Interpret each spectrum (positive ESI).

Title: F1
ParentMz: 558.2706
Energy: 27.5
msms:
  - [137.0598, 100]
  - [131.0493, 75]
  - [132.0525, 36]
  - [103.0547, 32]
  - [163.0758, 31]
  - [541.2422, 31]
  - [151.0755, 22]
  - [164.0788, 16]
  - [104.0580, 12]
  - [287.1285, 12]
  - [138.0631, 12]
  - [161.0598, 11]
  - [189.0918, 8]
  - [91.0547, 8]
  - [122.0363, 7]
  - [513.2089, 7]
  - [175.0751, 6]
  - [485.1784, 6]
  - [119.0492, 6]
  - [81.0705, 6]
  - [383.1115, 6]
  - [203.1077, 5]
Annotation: Fragments with one fitting formula: 103.0547 C8H7+, 91.0547 C7H7+, 81.0705 C6H9+.

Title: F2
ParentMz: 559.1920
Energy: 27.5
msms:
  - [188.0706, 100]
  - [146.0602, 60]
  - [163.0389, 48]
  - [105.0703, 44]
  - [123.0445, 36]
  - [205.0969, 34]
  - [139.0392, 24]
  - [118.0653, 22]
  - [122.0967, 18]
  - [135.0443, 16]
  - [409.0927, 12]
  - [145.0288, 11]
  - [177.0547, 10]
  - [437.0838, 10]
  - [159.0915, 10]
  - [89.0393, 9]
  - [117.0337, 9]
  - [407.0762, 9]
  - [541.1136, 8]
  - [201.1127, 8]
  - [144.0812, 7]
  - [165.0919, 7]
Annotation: Formula candidates: C27H31N2O11+ (90% of fragment height). Fragments with one fitting formula: 139.0392 C7H7O3+, 123.0445 C7H7O2+, 105.0703 C8H9+.

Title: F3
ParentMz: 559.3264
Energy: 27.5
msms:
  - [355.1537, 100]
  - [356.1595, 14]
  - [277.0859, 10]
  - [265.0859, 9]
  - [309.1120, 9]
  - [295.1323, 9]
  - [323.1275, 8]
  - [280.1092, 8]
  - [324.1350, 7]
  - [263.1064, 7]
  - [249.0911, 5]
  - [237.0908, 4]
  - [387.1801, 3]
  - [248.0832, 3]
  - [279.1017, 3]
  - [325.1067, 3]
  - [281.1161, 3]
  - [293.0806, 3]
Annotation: Best ion formula, uncertain: C32H47O8+.

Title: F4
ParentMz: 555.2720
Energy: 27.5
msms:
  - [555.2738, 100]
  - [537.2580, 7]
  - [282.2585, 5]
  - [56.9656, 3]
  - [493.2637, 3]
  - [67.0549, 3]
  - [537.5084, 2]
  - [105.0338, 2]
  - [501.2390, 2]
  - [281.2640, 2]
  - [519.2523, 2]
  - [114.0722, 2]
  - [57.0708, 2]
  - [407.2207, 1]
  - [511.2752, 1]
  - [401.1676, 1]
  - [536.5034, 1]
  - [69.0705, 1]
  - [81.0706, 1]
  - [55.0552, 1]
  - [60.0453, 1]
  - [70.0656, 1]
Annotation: Neutral losses: 2 H2O to 519.2523. Fragments with one fitting formula: 70.0656 C4H8N+.

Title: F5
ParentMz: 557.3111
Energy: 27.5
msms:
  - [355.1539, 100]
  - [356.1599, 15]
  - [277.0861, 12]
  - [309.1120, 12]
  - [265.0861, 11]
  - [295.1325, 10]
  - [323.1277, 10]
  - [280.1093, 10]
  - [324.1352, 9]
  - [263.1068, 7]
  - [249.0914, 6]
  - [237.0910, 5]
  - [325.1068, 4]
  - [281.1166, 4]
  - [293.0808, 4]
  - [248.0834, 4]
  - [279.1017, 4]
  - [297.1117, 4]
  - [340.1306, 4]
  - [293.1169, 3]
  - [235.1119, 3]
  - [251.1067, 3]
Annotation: C32H45O8+; most likely C32H44O8 as [M+H]+. No structure assigned.

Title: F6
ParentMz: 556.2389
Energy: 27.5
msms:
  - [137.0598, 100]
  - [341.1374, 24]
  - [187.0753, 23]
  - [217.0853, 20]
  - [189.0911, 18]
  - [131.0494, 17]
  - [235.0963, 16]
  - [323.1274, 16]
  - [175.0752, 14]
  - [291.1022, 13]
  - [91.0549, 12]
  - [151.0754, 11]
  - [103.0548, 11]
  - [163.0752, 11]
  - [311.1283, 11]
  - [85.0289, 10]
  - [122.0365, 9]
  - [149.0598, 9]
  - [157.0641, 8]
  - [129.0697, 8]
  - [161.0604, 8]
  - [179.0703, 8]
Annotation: Fragments: 235.0963 C13H15O4+, 189.0911 C12H13O2+, 187.0753 C12H11O2+, 175.0752 C11H11O2+, 137.0598 C8H9O2+, 131.0494 C9H7O+. [M+NH4]+ of C26H34O12; a weak lead is COc1cc(C2OCC(C(O)c3ccc(OC4OC(CO)C(O)C(O)C4O)c(OC)c3)C2CO)ccc1O or something close to it. Likely class: Lignan glycosides.

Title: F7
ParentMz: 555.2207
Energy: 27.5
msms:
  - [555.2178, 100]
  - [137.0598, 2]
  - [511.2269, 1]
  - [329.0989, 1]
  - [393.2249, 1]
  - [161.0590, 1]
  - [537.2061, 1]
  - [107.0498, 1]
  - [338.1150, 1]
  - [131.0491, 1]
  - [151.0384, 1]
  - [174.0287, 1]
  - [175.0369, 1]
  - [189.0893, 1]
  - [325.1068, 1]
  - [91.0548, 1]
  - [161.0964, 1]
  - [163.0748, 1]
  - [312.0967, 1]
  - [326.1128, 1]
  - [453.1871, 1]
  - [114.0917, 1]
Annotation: Best ion formula, uncertain: C28H36NaO10+.

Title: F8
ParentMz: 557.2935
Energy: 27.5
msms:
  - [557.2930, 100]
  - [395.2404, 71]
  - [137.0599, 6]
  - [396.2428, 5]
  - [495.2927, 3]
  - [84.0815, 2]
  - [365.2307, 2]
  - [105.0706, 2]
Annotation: Fragments: 495.2927 C25H44NaO8+, 395.2404 C20H36NaO6+, 137.0599 C8H9O2+. C26H46NaO11+; most likely C26H46O11 as [M+Na]+. No structure assigned.

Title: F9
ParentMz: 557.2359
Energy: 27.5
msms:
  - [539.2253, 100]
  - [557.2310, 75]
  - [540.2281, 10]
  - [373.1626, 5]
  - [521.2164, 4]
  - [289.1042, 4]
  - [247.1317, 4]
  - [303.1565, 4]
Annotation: Neutral losses: H2O to 539.2253.

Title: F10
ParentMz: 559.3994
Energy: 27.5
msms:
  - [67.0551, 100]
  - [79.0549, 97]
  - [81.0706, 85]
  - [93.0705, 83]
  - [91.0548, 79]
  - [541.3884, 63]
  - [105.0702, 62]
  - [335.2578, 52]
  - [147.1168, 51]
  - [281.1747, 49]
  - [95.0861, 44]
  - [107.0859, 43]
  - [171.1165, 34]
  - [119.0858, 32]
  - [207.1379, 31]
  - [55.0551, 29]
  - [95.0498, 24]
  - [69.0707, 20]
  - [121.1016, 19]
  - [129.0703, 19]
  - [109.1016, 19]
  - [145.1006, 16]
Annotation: Fragment formulas: 541.3884 C34H53O5+, 93.0705 C7H9+, 91.0548 C7H7+, 81.0706 C6H9+, 79.0549 C6H7+, 67.0551 C5H7+. Best ion formula, uncertain: C34H55O6+.

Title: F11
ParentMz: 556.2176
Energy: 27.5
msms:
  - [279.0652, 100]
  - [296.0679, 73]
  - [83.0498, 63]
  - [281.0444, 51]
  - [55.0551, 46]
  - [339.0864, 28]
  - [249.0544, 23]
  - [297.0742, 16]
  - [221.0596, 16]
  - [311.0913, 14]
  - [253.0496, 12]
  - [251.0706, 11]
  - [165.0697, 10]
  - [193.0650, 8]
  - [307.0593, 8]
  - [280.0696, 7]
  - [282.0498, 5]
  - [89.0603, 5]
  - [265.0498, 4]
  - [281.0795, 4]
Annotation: Best ion formula, uncertain: C29H34NO10+.

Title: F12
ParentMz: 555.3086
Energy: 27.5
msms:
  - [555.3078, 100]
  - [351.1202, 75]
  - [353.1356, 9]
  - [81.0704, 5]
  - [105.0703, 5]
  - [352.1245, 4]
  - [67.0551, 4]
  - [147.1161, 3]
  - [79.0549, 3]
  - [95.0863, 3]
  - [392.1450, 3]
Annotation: Fragments with one fitting formula: 105.0703 C8H9+, 81.0704 C6H9+.

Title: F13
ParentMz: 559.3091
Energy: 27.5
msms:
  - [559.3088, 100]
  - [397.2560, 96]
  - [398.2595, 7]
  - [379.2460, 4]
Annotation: Best ion formula, uncertain: C26H48NaO11+.

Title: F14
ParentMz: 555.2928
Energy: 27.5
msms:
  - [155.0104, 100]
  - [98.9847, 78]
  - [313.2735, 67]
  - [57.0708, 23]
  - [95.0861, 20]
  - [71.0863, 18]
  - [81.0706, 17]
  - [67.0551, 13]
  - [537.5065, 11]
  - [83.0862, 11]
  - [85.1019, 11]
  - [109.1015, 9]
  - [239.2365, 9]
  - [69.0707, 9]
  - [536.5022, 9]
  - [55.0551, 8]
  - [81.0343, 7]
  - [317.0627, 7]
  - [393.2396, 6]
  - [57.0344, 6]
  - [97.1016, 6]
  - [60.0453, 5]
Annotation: Probably LPI 16:0, C25H49O12P, as [M+H-H2O]+.

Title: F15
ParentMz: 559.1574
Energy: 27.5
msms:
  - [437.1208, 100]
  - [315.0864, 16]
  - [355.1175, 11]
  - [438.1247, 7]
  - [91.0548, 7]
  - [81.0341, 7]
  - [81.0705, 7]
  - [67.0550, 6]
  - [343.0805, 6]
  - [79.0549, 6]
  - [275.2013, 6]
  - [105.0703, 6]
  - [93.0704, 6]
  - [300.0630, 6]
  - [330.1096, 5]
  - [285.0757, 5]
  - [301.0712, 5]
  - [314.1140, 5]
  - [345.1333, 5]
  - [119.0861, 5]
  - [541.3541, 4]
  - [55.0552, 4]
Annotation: Formula candidates: C29H28NaO10+ (82% of fragment height). Fragments with one fitting formula: 105.0703 C8H9+, 91.0548 C7H7+, 81.0341 C5H5O+.

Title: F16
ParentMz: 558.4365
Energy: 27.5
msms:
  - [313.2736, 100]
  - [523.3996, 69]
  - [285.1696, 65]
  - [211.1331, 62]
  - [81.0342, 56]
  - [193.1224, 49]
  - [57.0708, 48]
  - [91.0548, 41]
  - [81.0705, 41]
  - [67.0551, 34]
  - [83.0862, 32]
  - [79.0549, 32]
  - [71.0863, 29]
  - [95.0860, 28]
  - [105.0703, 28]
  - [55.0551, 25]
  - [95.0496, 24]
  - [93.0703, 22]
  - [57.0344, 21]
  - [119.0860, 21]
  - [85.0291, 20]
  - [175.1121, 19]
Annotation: Best ion formula, uncertain: C31H60NO7+.

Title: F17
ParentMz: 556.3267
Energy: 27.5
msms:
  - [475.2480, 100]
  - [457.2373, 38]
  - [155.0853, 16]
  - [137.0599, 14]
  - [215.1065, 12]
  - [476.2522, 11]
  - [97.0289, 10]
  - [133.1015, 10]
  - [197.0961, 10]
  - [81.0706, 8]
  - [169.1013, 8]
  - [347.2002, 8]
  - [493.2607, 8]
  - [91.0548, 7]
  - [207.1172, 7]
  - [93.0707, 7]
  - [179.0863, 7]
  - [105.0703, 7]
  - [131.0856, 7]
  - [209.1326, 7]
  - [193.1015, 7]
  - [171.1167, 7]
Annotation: Best ion formula, uncertain: C32H46NO7+.

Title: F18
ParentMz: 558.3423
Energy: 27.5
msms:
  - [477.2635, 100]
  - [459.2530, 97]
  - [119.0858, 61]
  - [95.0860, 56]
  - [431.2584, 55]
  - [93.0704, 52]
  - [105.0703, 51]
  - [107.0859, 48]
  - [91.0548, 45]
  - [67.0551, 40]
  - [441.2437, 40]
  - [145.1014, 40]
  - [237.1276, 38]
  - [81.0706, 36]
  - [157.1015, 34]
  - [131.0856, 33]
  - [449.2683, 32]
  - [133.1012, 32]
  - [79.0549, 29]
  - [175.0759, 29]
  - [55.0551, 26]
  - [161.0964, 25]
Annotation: Fragments: 477.2635 C30H37O5+, 459.2530 C30H35O4+, 431.2584 C29H35O3+, 119.0858 C9H11+, 95.0860 C7H11+, 93.0704 C7H9+. Best ion formula, uncertain: C32H48NO7+.

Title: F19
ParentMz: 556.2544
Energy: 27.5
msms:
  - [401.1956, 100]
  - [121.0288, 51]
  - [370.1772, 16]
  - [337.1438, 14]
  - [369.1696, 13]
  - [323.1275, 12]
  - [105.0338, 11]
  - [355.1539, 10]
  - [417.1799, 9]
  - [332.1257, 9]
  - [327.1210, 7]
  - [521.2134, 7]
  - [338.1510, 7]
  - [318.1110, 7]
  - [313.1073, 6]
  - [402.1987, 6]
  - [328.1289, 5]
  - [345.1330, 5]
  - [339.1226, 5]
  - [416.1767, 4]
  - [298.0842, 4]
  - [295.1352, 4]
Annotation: Fragment formulas: 401.1956 C23H29O6+, 121.0288 C7H5O2+. C30H38NO9+; most likely C30H34O9 as [M+NH4]+. No structure assigned. Likely class: Tannins.

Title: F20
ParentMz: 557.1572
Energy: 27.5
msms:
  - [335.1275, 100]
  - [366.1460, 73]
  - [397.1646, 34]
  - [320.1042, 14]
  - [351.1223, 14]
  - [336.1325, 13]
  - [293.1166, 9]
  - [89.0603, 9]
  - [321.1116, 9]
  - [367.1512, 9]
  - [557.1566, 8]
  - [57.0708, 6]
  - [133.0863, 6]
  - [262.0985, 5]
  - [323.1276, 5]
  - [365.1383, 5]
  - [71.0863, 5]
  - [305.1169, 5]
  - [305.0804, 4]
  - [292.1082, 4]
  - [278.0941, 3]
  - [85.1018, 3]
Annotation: Fragments with one fitting formula: 133.0863 C6H13O3+, 89.0603 C4H9O2+.

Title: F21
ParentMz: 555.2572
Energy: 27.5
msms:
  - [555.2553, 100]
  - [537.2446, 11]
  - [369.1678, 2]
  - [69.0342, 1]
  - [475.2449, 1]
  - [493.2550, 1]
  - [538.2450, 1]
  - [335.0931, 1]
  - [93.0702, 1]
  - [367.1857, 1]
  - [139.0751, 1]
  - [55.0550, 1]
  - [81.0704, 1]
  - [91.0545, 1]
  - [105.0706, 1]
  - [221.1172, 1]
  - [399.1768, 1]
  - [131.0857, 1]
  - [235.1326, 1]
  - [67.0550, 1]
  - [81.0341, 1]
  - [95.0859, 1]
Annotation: Peaks explained: 475.2449 C28H36NaO5+, 369.1678 C20H26NaO5+, 139.0751 C8H11O2+, 93.0702 C7H9+, 69.0342 C4H5O+, 55.0550 C4H7+. C29H40NaO9+; most likely C29H40O9 as [M+Na]+. No structure assigned.

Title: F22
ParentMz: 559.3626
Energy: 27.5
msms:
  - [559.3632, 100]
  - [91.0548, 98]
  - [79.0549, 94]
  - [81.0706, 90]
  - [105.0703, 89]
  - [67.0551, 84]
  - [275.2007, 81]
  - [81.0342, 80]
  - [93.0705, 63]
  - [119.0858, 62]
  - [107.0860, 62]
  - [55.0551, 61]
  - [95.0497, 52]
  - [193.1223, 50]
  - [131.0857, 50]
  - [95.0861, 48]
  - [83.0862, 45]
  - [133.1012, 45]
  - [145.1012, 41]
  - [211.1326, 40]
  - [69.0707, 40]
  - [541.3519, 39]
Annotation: Best ion formula, uncertain: C33H51O7+.

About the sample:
Study organism: Schisandra chinensis
MS platform: Q Exactive
Data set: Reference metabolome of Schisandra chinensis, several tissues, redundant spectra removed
